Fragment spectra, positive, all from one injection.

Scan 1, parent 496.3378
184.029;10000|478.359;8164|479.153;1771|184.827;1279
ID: Best ion formula, uncertain: C24H51NO7P+. This scan alone may not settle the call. Some main peaks are unassigned, so the spectrum may be mixed. Observed at 432 s.

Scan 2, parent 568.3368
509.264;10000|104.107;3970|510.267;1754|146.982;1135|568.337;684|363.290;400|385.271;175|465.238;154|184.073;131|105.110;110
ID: C28H52NNaO7P+; most likely C28H52NO7P as [M+Na]+. No structure assigned. Class: Glycerophospholipids. Estimated probability 0.77. Observed at 433 s.
Peak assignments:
- 104.107: C5H14NO+
- 146.982: C2H5NaO4P+
- 363.290: C23H39O3+
- 509.264: C25H43NaO7P+ (loss of C3H9N)
- 568.337: precursor

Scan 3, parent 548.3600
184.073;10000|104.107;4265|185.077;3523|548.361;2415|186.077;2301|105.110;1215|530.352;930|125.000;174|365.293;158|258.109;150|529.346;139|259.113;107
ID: A weak lead: LPC 20:3, C28H52NO7P, [M+H]+. The selected precursor is its M+2 isotope peak. Estimated probability 0.63. Observed at 435 s.

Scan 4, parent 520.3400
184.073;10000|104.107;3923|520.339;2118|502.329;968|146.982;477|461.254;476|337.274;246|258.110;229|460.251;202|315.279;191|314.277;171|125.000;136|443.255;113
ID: C26H51NO7P+; most likely C26H50NO7P as [M+H]+. No structure assigned. Class: Glycerophospholipids. Estimated probability 0.96. Observed at 442 s.
Peak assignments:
- 104.107: C5H14NO+
- 184.073: C5H15NO4P+
- 502.329: C26H49NO6P+ (loss of H2O)
- 520.339: precursor

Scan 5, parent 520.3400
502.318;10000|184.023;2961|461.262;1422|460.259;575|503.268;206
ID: Best ion formula, uncertain: C26H51NO7P+. This scan alone may not settle the call. Some main peaks are unassigned, so the spectrum may be mixed. Observed at 442 s.

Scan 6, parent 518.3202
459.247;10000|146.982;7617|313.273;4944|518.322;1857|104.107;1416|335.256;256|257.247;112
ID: A weak lead: LPC 16:0, C24H50NO7P, [M+Na]+. Estimated probability 0.64. Observed at 444 s.
Peak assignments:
- 104.107: C5H14NO+
- 146.982: C2H5NaO4P+
- 313.273: C19H37O3+
- 459.247: C21H41NaO7P+ (loss of C3H9N)
- 518.322: precursor

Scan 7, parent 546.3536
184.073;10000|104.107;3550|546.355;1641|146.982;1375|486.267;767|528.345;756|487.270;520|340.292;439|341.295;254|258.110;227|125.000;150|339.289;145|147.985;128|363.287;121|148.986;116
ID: Probably LPC 20:3, C28H52NO7P, as [M+H]+. Estimated probability 0.71. Observed at 448 s.
Peak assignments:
- 104.107: C5H14NO+
- 184.073: C5H15NO4P+
- 528.345: C28H51NO6P+ (loss of H2O)
- 546.355: precursor

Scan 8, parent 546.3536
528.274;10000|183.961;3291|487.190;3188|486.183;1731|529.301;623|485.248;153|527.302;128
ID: The ion is C28H53NO7P+. This scan alone may not settle the call. Some main peaks are unassigned, so the spectrum may be mixed. Observed at 448 s.

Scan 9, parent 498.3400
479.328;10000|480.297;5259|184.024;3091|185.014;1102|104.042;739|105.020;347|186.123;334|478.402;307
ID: Best ion formula, uncertain: C27H48NO7+. This scan alone may not settle the call. Observed at 449 s.

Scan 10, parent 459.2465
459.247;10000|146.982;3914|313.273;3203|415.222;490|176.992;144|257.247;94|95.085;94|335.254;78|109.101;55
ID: [M+Na]+ of C21H41O7P; a weak lead is C=COP(=O)(O)OCC(O)COC(=O)CCCCCCCCCCCCCCC or something close to it. Class: Glycerophospholipids. Estimated probability 0.51. Observed at 455 s.
Chance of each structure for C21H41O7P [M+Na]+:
- C=COP(=O)(O)OCC(O)COC(=O)CCCCCCCCCCCCCCC 0.25
- CCCCCCCCCCCCCCCC(=O)OCC(O)COP1(=O)OCCO1 (in silico) 0.10
- something else 0.65
Peak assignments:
- 146.982: C2H5NaO4P+
- 313.273: C19H37O3+ (loss of C2H4NaO4P)
- 415.222: C19H37NaO6P+ (loss of C2H4O)
- 459.247: precursor

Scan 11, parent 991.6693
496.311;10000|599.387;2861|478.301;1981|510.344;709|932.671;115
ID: The ion is C48H101N2O14P2+. This scan alone may not settle the call. Estimated probability 0.96. Observed at 459 s.

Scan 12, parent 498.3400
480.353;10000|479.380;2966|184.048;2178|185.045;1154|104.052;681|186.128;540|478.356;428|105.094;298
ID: Best ion formula, uncertain: C27H48NO7+. This scan alone may not settle the call. Some main peaks are unassigned, so the spectrum may be mixed. Observed at 459 s.

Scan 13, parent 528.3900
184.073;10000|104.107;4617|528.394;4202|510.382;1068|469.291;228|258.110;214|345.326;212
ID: Precursor loses H2O to 510.382. Small ions: 104.107 C5H14NO+. No confident formula. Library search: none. Observed at 464 s.

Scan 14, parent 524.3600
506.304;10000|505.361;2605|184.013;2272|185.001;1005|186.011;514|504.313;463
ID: The ion is C26H53NO7P+. The selected precursor is its M+2 isotope peak. Observed at 465 s.

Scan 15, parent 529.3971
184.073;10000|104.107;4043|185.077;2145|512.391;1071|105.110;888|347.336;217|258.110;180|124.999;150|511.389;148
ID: Small ions: 104.107 C5H14NO+. Tentative formulas, best first: C25H58N2O7P+ (score 0.13, explains 72%). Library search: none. Observed at 467 s.

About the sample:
Sample origin: Homo sapiens
Mass spectrometer: LTQ Velos ETD
Method: LC-MS/MS lipidomics positive mode
Clinical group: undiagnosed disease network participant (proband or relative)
Material: blood plasma
Data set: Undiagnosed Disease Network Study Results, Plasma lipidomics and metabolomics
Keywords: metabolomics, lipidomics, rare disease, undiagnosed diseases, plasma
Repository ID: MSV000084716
